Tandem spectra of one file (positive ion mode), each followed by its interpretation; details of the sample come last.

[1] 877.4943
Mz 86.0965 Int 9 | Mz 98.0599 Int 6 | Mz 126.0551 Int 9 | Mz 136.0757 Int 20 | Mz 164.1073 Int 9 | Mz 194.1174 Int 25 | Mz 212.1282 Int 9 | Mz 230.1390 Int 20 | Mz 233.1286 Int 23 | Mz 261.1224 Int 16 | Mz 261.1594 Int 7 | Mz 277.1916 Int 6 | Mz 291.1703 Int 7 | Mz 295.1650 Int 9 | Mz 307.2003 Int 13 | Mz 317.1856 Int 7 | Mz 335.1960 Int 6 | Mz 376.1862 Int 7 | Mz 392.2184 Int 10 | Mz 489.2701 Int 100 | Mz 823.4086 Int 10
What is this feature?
Fragments with one fitting formula: 164.1073 C10H14NO+, 136.0757 C8H10NO+, 126.0551 C6H8NO2+, 86.0965 C5H12N+. Often a marker: 136.0757 (tyrosine immonium); isomers are possible. Eluted at 3.0 min.

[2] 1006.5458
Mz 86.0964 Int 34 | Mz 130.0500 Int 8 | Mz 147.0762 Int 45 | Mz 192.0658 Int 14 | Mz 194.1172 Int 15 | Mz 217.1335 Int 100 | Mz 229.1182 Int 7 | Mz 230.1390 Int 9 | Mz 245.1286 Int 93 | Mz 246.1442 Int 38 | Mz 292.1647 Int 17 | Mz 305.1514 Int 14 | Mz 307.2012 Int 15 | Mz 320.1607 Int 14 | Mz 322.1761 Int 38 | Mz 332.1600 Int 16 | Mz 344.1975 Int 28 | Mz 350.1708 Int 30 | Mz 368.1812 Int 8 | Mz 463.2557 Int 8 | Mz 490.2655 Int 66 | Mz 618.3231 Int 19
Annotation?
Fragments with one fitting formula: 147.0762 C5H11N2O3+, 130.0500 C5H8NO3+, 86.0964 C5H12N+. Often a marker: 86.0964 (leucine or isoleucine immonium); isomers are possible. Eluted at 3.0 min.

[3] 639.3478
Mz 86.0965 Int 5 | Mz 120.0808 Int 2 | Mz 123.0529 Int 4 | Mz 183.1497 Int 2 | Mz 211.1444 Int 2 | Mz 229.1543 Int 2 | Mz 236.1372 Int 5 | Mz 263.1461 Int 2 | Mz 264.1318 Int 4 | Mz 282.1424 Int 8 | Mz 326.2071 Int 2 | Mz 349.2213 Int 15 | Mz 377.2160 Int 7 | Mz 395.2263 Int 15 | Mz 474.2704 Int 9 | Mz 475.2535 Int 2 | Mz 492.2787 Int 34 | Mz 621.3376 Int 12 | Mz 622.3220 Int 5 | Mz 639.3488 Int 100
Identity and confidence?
Likely formula C31H48N6O7 ([M+Na]+, ion C31H48N6NaO7+). Class: Polypeptides. Another ion of the same compound would help confirm this. (p = 0.87). Eluted at 3.1 min.
Peak assignments: 86.0965 C5H12N+ | 120.0808 C8H10N+ | 123.0529 C4H8N2NaO+ | 183.1497 C10H19N2O+ | 211.1444 C11H19N2O2+ | 229.1543 C11H21N2O3+ | 236.1372 C10H19N3NaO2+ | 263.1461 C8H19N6O4+ | 264.1318 C11H19N3NaO3+ | 282.1424 C11H21N3NaO4+ | 326.2071 C16H28N3O4+ | 492.2787 C22H39N5NaO6+ (loss of C9H9NO) | 621.3376 C31H46N6NaO6+ (loss of H2O) | 622.3220 C31H45N5NaO7+ (loss of NH3) | 639.3488 C31H48N6NaO7+ (precursor)

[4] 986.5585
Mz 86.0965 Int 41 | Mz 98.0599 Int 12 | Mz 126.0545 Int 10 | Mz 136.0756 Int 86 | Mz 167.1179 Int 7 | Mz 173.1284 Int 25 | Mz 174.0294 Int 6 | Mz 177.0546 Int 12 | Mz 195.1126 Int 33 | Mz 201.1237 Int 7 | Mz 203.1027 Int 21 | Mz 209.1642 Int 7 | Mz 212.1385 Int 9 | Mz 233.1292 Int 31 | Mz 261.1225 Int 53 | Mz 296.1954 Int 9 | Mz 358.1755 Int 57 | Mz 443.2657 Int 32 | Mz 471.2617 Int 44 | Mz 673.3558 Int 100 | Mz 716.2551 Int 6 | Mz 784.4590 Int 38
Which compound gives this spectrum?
Fragments with one fitting formula: 136.0756 C8H10NO+, 86.0965 C5H12N+. Often a marker: 136.0756 (tyrosine immonium), 86.0965 (leucine or isoleucine immonium); isomers are possible. Eluted at 3.1 min.

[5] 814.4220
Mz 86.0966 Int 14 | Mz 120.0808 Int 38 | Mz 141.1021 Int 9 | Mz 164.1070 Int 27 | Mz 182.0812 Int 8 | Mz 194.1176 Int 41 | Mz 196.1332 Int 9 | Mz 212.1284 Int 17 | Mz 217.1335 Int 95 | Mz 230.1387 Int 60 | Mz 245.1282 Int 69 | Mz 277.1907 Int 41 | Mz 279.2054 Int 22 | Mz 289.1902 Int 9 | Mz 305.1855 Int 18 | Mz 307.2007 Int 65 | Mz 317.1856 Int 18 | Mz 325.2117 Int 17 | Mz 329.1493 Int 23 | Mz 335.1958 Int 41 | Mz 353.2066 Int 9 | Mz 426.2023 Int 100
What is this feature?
Fragments with one fitting formula: 164.1070 C10H14NO+, 120.0808 C8H10N+, 86.0966 C5H12N+. Often a marker: 120.0808 (phenylalanine immonium); isomers are possible. Eluted at 3.0 min.

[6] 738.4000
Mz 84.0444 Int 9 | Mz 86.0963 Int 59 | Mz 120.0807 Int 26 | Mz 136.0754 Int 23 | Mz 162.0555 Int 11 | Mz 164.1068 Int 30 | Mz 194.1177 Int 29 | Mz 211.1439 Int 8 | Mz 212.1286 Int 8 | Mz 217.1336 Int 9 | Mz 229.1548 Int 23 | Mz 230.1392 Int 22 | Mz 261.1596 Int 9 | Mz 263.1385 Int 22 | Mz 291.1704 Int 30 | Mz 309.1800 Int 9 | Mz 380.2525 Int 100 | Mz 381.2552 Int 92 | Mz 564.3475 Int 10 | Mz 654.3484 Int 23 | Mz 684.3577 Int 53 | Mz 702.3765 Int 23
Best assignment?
Fragments with one fitting formula: 120.0807 C8H10N+, 86.0963 C5H12N+, 84.0444 C4H6NO+. Often a marker: 120.0807 (phenylalanine immonium), 86.0963 (leucine or isoleucine immonium); isomers are possible. Eluted at 3.0 min.

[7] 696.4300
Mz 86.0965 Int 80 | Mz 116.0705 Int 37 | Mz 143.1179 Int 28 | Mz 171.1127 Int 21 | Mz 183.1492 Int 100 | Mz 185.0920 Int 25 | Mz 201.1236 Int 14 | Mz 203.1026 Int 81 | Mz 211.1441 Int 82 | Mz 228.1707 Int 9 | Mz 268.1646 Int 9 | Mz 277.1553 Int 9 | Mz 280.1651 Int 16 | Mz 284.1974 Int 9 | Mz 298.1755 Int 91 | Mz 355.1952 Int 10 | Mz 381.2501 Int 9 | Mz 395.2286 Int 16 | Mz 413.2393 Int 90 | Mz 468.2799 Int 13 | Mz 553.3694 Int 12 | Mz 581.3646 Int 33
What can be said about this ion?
Fragments with one fitting formula: 143.1179 C7H15N2O+, 116.0705 C5H10NO2+, 86.0965 C5H12N+. Often a marker: 86.0965 (leucine or isoleucine immonium); isomers are possible. Eluted at 3.0 min.

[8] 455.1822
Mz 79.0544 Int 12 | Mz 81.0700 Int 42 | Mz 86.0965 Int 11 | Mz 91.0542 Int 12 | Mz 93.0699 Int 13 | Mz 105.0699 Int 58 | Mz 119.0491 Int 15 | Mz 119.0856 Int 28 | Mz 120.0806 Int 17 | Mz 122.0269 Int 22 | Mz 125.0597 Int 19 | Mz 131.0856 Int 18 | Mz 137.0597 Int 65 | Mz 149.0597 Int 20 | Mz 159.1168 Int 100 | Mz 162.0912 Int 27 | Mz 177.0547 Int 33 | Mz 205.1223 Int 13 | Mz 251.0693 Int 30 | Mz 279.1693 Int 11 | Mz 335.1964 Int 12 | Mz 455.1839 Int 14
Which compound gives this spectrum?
Fragments with one fitting formula: 159.1168 C12H15+, 131.0856 C10H11+, 125.0597 C7H9O2+, 120.0806 C8H10N+, 119.0856 C9H11+, 105.0699 C8H9+, 93.0699 C7H9+, 91.0542 C7H7+, 86.0965 C5H12N+, 81.0700 C6H9+, 79.0544 C6H7+. Often a marker: 120.0806 (phenylalanine immonium); isomers are possible. Ranked ion formulas (unconfirmed): C24H27N2O7+ (95% of fragment height). Eluted at 3.2 min.

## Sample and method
Organism: Zea mays
MS platform: Q-Exactive
Study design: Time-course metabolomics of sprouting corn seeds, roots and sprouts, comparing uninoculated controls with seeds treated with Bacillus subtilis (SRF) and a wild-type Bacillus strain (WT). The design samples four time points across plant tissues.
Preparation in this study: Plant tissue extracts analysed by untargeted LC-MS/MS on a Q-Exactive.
Sample: treatment: uninoculated control; time: time point T3; material: seed
Dataset: Corn Time Laps II
Tags: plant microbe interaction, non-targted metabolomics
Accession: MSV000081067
